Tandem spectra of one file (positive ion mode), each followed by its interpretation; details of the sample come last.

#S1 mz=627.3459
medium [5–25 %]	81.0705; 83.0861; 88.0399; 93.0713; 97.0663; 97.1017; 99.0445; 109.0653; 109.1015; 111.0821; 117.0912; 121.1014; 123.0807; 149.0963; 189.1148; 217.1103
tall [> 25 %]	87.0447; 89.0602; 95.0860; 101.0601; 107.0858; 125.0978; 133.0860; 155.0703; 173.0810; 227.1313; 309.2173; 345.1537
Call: Small ions: 149.0963 C10H13O+, 121.1014 C9H13+, 117.0912 C6H13O2+, 109.1015 C8H13+, 109.0653 C7H9O+, 107.0858 C8H11+, 101.0601 C5H9O2+, 99.0445 C5H7O2+, 97.1017 C7H13+, 95.0860 C7H11+, 89.0602 C4H9O2+, 88.0399 C3H6NO2+, 87.0447 C4H7O2+, 83.0861 C6H11+, 81.0705 C6H9+. Often a marker: 89.0602 (polyethylene glycol unit); isomers are possible. Elutes at 4.5 min.

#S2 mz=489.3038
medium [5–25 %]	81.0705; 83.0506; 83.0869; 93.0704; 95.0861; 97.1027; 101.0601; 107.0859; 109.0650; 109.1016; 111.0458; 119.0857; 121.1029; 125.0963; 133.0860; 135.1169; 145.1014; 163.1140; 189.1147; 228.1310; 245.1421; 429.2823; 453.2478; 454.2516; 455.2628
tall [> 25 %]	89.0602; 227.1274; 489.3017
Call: Tentative composition C23H46NaO9+. This ion alone may not settle the call. Confidence 0.66. Elutes at 4.5 min.
Assigned peaks: m/z 81.0705 C6H9+; m/z 89.0602 C4H9O2+; m/z 93.0704 C7H9+; m/z 95.0861 C7H11+; m/z 101.0601 C5H9O2+; m/z 107.0859 C8H11+; m/z 109.0650 C7H9O+; m/z 109.1016 C8H13+; m/z 119.0857 C9H11+; m/z 135.1169 C10H15+; m/z 145.1014 C11H13+; m/z 227.1274 C12H19O4+; m/z 429.2823 C21H42NaO7+ (loss of C2H4O2); m/z 489.3017 precursor

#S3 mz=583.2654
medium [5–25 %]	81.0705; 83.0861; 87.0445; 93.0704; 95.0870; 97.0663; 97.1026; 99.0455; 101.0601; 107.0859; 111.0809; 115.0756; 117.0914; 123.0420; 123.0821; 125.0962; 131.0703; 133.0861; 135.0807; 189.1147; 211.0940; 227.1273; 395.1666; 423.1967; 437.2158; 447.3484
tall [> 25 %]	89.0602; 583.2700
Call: Small ions: 135.0807 C9H11O+, 117.0914 C6H13O2+, 115.0756 C6H11O2+, 111.0809 C7H11O+, 107.0859 C8H11+, 101.0601 C5H9O2+, 93.0704 C7H9+, 89.0602 C4H9O2+, 87.0445 C4H7O2+, 83.0861 C6H11+, 81.0705 C6H9+. Often a marker: 89.0602 (polyethylene glycol unit); isomers are possible. Elutes at 4.4 min.

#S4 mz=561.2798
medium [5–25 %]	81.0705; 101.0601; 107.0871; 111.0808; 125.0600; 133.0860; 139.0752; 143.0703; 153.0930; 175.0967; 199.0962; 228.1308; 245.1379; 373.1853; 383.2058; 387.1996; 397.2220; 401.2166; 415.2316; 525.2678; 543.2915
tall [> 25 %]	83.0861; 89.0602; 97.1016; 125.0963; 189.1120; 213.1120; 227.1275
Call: Small ions: 125.0600 C7H9O2+, 111.0808 C7H11O+, 101.0601 C5H9O2+, 97.1016 C7H13+, 89.0602 C4H9O2+, 83.0861 C6H11+, 81.0705 C6H9+. Often a marker: 89.0602 (polyethylene glycol unit); isomers are possible. Elutes at 4.4 min.

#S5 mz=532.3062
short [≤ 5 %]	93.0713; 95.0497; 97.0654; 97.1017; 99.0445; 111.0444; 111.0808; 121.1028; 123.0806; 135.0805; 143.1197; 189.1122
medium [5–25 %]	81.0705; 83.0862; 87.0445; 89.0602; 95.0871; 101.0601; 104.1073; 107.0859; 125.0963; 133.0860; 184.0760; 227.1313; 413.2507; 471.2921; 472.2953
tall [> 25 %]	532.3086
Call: Small ions: 111.0808 C7H11O+, 111.0444 C6H7O2+, 107.0859 C8H11+, 104.1073 C5H14NO+, 101.0601 C5H9O2+, 99.0445 C5H7O2+, 97.1017 C7H13+, 97.0654 C6H9O+, 95.0497 C6H7O+, 89.0602 C4H9O2+, 87.0445 C4H7O2+, 83.0862 C6H11+, 81.0705 C6H9+. Often a marker: 104.1073 (choline), 89.0602 (polyethylene glycol unit); isomers are possible. Elutes at 4.5 min.

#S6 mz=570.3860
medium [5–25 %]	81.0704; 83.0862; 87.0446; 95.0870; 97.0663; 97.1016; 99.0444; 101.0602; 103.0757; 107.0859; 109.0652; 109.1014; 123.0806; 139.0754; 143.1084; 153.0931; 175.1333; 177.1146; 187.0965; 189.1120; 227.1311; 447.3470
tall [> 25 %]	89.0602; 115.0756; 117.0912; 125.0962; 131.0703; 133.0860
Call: Tentative composition C27H56NO11+. Confidence 0.64. Elutes at 4.4 min.
Assigned peaks: m/z 81.0704 C6H9+; m/z 83.0862 C6H11+; m/z 87.0446 C4H7O2+; m/z 89.0602 C4H9O2+; m/z 97.1016 C7H13+; m/z 99.0444 C5H7O2+; m/z 101.0602 C5H9O2+; m/z 103.0757 C5H11O2+; m/z 107.0859 C8H11+; m/z 109.0652 C7H9O+; m/z 109.1014 C8H13+; m/z 115.0756 C6H11O2+; m/z 117.0912 C6H13O2+; m/z 131.0703 C6H11O3+; m/z 139.0754 C8H11O2+; m/z 175.1333 C9H19O3+; m/z 187.0965 C9H15O4+; m/z 189.1120 C9H17O4+; m/z 227.1311 C15H17NO+•

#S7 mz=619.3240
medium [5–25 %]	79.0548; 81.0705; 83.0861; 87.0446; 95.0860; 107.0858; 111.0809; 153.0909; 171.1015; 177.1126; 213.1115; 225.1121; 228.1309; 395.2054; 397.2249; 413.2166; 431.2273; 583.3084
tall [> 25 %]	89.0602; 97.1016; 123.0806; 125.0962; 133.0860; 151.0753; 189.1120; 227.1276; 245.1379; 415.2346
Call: Ranked ion formulas (unconfirmed): C37H47O8+ (93% of fragment height). Small ions: 111.0809 C7H11O+, 107.0858 C8H11+, 97.1016 C7H13+, 95.0860 C7H11+, 89.0602 C4H9O2+, 87.0446 C4H7O2+, 83.0861 C6H11+, 81.0705 C6H9+, 79.0548 C6H7+. Often a marker: 89.0602 (polyethylene glycol unit); isomers are possible. Elutes at 4.4 min.

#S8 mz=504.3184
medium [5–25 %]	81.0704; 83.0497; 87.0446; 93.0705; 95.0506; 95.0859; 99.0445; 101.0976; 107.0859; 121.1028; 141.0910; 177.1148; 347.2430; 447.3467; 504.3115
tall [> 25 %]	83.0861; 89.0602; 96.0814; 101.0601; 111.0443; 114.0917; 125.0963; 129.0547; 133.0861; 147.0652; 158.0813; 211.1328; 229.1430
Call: Ranked ion formulas (unconfirmed): C25H46NO9+ (93% of fragment height). Small ions: 114.0917 C6H12NO+, 111.0443 C6H7O2+, 107.0859 C8H11+, 101.0601 C5H9O2+, 99.0445 C5H7O2+, 96.0814 C6H10N+, 95.0859 C7H11+, 93.0705 C7H9+, 89.0602 C4H9O2+, 87.0446 C4H7O2+, 83.0861 C6H11+, 83.0497 C5H7O+, 81.0704 C6H9+. Often a marker: 89.0602 (polyethylene glycol unit); isomers are possible. Elutes at 4.5 min.

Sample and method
Listed for the study as a whole: Homo sapiens, environmental samples
MS platform: Orbitrap (Q-Exactive)
Preparation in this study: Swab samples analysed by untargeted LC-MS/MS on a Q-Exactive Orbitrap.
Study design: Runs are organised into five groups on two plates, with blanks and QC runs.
Material: swab
